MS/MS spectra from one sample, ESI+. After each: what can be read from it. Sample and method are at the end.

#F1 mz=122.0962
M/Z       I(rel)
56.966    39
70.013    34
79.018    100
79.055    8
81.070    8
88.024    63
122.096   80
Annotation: The ion is C8H12N+. A better scan would help confirm this. Much of the strong signal is not assigned to this ion. Retention time: 544 s.

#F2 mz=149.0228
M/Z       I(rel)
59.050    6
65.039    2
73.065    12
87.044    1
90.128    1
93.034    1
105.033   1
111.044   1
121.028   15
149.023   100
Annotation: The ion is C8H5O3+. Possibly formed in the source. Retention time: 550 s.

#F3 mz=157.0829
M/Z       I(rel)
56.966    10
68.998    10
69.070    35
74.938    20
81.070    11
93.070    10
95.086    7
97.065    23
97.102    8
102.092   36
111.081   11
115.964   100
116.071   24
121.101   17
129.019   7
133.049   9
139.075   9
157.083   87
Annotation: Best ion formula, uncertain: C6H14NaO3+. Another ion of the same compound would help confirm this. Much of the strong signal is not assigned to this ion. Retention time: 548 s.

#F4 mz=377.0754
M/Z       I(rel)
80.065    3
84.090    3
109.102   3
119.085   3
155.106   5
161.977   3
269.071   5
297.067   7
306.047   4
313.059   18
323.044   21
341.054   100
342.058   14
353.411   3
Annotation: Mass differences fit 3 H2O to 323.044. Formula candidates: C18H15F2N2O3S+, score 0.09. Retention time: 538 s.

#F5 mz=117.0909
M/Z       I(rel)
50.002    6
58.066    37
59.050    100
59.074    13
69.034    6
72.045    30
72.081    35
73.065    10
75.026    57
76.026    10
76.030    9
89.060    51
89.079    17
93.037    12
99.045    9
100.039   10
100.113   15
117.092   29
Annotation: Best ion formula, uncertain: C6H13O2+. Much of the strong signal is not assigned to this ion. Retention time: 549 s.

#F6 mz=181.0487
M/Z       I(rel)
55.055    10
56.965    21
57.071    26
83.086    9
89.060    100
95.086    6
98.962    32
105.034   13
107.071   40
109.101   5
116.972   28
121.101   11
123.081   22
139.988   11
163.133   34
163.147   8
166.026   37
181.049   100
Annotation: The ion is C9H9O4+. A better scan would help confirm this. Retention time: 539 s.

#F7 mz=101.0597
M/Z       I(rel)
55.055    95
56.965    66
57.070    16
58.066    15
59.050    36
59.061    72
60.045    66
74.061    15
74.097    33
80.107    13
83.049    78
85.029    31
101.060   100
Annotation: [M+H]+ of C5H8O2; probably 5-valerolactone, O=C1CCCCO1 or a near isomer. Retention time: 539 s.

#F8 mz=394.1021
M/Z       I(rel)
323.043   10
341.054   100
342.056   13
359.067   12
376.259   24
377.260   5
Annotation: Mass differences fit H2O + NH3 to 359.067. Formula candidates: C20H16N3O6+, score 0.45. Retention time: 542 s.

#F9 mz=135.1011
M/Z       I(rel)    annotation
59.050    5         C3H7O+ (C3H8O2 lost)
73.065    100       C4H9O+ from *CCOCC
89.060    19        C4H9O2+ (C2H6O lost)
Annotation: Likely 2-(2-Ethoxyethoxy)ethanol, CCOCCOCCO (C6H14O3, [M+H]+). (p = 0.80). Retention time: 537 s.
Possible structures for C6H14O3 [M+H]+ (probability): 80% 2-(2-Ethoxyethoxy)ethanol, CCOCCOCCO; 20% not listed

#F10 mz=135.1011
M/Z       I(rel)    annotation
59.050    6         C3H7O+ (C3H8O2 lost)
73.065    100       C4H9O+ from *CCOCC
89.060    19        C4H9O2+ (C2H6O lost)
Annotation: Likely 2-(2-Ethoxyethoxy)ethanol, CCOCCOCCO (C6H14O3, [M+H]+). (p = 0.80). Retention time: 548 s.
Possible structures for C6H14O3 [M+H]+ (probability): 80% 2-(2-Ethoxyethoxy)ethanol, CCOCCOCCO; 20% not listed

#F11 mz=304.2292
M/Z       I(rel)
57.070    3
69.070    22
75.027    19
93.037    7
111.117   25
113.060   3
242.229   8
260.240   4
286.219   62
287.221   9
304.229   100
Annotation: Mass differences fit H2O to 286.219. Formula candidates: C16H34NO2S+, score 0.59. Top candidate: [M+H]+ of C16H33NO2S. If C16H34NO2S+: peaks explained: 286.219 C16H32NOS+, 260.240 C15H34NS+, 113.060 C6H9O2+, 111.117 C8H15+, 93.037 C3H9OS+, 75.027 C3H7S+, 69.070 C5H9+, 57.070 C4H9+. Retention time: 549 s.

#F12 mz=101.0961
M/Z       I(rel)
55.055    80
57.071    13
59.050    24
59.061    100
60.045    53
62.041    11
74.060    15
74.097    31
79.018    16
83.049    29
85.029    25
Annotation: C6H13O+; most likely C6H12O as [M+H]+. No structure assigned. Retention time: 543 s.

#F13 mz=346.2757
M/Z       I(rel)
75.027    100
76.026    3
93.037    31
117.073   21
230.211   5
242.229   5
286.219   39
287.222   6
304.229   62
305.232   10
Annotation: Mass differences fit C3H6 to 304.229. Formula candidates: C19H40NO2S+, score 0.14. Retention time: 550 s.

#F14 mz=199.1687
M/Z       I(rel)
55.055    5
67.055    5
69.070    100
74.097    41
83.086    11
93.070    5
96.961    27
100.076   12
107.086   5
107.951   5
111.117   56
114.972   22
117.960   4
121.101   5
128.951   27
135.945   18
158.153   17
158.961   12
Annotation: The ion is C12H23O2+. A better scan would help confirm this. Retention time: 539 s.

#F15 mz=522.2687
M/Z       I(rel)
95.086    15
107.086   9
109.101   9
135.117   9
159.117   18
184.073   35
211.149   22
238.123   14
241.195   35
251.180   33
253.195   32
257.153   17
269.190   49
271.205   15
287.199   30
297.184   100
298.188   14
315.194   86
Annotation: Formula candidates: C27H40NO9+, score 0.82. Top candidate: [M+NH4]+ of C27H36O9. If C27H40NO9+: main product ions: 315.194 C20H27O3+, 297.184 C20H25O2+, 287.199 C19H27O2+, 271.205 C19H27O+, 269.190 C19H25O+, 257.153 C17H21O2+, 253.195 C19H25+, 251.180 C19H23+, 241.195 C18H25+, 238.123 C16H16NO+, 211.149 C16H19+, 159.117 C12H15+, 135.117 C10H15+, 109.101 C8H13+, 107.086 C8H11+, 95.086 C7H11+. Retention time: 546 s.

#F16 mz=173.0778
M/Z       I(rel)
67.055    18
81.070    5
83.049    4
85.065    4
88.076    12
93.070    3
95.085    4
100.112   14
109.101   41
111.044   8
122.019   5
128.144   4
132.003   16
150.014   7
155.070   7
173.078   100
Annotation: Best ion formula, uncertain: C6H14NaO4+. Retention time: 550 s.

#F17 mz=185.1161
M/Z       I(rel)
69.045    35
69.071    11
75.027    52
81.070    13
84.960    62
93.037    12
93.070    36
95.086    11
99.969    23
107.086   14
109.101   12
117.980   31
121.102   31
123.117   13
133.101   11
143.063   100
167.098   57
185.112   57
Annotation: Mass differences fit CH2O2 + H2O to 121.102. Fragments with one fitting formula: 133.101 C10H13+, 123.117 C9H15+, 121.102 C9H13+, 109.101 C8H13+, 107.086 C8H11+, 95.086 C7H11+, 93.070 C7H9+, 81.070 C6H9+, 69.071 C5H9+. Retention time: 538 s.

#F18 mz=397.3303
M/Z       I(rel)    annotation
57.071    9         C4H9+
67.055    13        C5H7+
79.055    5         C6H7+
81.070    24        C6H9+
83.086    6         C6H11+
93.070    11        C7H9+
95.086    24        C7H11+
107.086   10        C8H11+
109.101   15        C8H13+
119.085   5         C9H11+
121.101   14        C9H13+
135.117   10        C10H15+
149.132   9         C11H17+
163.148   6         C12H19+
165.054   100
166.058   8
361.309   17        C24H41O2+ (2 H2O lost)
379.320   7         C24H43O3+ (H2O lost)
Annotation: The ion is C24H45O4+. (p = 0.97). Retention time: 540 s.

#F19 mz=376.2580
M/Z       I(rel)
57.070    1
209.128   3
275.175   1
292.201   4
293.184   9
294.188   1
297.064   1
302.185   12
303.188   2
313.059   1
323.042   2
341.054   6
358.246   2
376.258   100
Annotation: Tentatively CC(C)(C)C(=O)Nc1cc(NC(=O)C(C)(C)C)cc(NC(=O)C(C)(C)C)c1 (C21H33N3O3, [M+H]+). Retention time: 543 s.

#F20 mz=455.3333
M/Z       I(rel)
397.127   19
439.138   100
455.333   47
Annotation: Best ion formula, uncertain: C24H48NaO6+. Another ion of the same compound would help confirm this. Much of the strong signal is not assigned to this ion. Retention time: 537 s.

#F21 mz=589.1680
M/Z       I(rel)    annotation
125.023   6         C6H5O3+
286.083   100       C16H14O5+•
287.087   10
487.140   7         C28H23O8+ (C4H6O3 lost)
505.148   28        C28H25O9+ (C4H4O2 lost)
506.152   5
515.131   4         C29H23O9+ (C3H6O2 lost)
529.149   13        C30H25O9+ (C2H4O2 lost)
531.127   31        C29H23O10+ (C3H6O lost)
532.133   5
547.158   12        C30H27O10+ (C2H2O lost)
589.170   10        C32H29O11+ precursor
Annotation: [M+H]+ of C32H28O11; a weak lead is 2-hydroxydihydronigerone, COc1cc(OC)c2c(O)c3c(c(-c4c5cc(OC)cc(OC)c5c(O)c5c(=O)cc(C)oc45)c2c1)OC(C)(O)CC3=O or something close to it. (p = 0.52). Retention time: 548 s.
Possible structures for C32H28O11 [M+H]+ (probability): 7% Aurasperone E, COc1cc(OC)c2c(O)c3c(=O)cc(C)oc3c(-c3c(OC)cc4cc5c(c(O)c4c3OC)C(=O)CC(C)(O)O5)c2c1; 4% Rubasperone F, COc1cc(OC)c2c(O)c3c(=O)cc(C)oc3c(-c3c(OC)cc(OC)c4c(O)c5c(cc34)OC(C)(O)CC5=O)c2c1; 3% 2-hydroxydihydronigerone, COc1cc(OC)c2c(O)c3c(c(-c4c5cc(OC)cc(OC)c5c(O)c5c(=O)cc(C)oc45)c2c1)OC(C)(O)CC3=O; 86% not listed

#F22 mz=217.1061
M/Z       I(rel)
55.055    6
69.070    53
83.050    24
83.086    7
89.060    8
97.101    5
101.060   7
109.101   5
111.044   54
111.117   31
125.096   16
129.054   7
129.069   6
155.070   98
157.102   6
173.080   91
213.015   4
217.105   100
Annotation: Formula candidates: C10H17O5+, score 0.88. Top candidate: [M+H]+ of C10H16O5. If C10H17O5+: peaks explained: 173.080 C8H13O4+, 155.070 C8H11O3+, 129.054 C6H9O3+, 125.096 C8H13O+, 111.117 C8H15+, 111.044 C6H7O2+, 109.101 C8H13+, 101.060 C5H9O2+, 97.101 C7H13+, 89.060 C4H9O2+, 83.086 C6H11+, 83.050 C5H7O+, 69.070 C5H9+, 55.055 C4H7+. Retention time: 541 s.

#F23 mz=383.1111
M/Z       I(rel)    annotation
151.039   100       C8H7O3+
152.042   5
187.075   3
215.070   76        C13H11O3+ (C8H8O4 lost)
216.073   7
233.080   58        C13H13O4+ (C8H6O3 lost)
234.085   3
Annotation: Tentatively mitorubrin, CC=CC1=CC2=CC(=O)C(C)(OC(=O)c3c(C)cc(O)cc3O)C(=O)C2=CO1 (C21H18O7, [M+H]+). (p = 0.56). Retention time: 549 s.
Possible structures (probability): 56% mitorubrin, CC=CC1=CC2=CC(=O)C(C)(OC(=O)c3c(C)cc(O)cc3O)C(=O)C2=CO1 as [M+H]+; 3% Purpurquinone C, CC=CC1=CC2=CC(=O)C(C)(OC(=O)c3c(C)cc(O)cc3O)C(=O)C2(O)CO1 as [M+H-H2O]+; 3% Talaraculone F, Cc1cc(O)cc(O)c1C(=O)OC1C2=COC(C=CCO)=CC2=CC(=O)C1(C)O as [M+H-H2O]+; 38% not listed

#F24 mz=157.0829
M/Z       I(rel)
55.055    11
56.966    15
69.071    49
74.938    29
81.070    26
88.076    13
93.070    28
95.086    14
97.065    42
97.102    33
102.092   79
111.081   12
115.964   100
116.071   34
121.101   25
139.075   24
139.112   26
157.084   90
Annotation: Best ion formula, uncertain: C6H14NaO3+. Another ion of the same compound would help confirm this. Much of the strong signal is not assigned to this ion. Retention time: 537 s.

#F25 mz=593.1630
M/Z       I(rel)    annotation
83.086    6         C6H11+
97.101    38        C7H13+
107.086   11        C8H11+
125.096   55        C8H13O+
143.106   6         C8H15O2+
153.091   11        C9H13O2+
171.101   100       C9H15O3+
189.112   55        C9H17O4+
227.127   96        C12H19O4+
228.131   17
245.137   21
369.226   35
370.230   13
387.238   34
397.223   11
415.234   12
517.111   13        C28H21O10+ (C3H8O2 lost)
535.122   11        C28H23O11+ (C3H6O lost)
Annotation: Best ion formula, uncertain: C31H29O12+. (p = 0.51). Retention time: 541 s.

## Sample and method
Organisms in the study include: Bacteria, Fungi
Mass spectrometer: Q Exactive Plus
Sample: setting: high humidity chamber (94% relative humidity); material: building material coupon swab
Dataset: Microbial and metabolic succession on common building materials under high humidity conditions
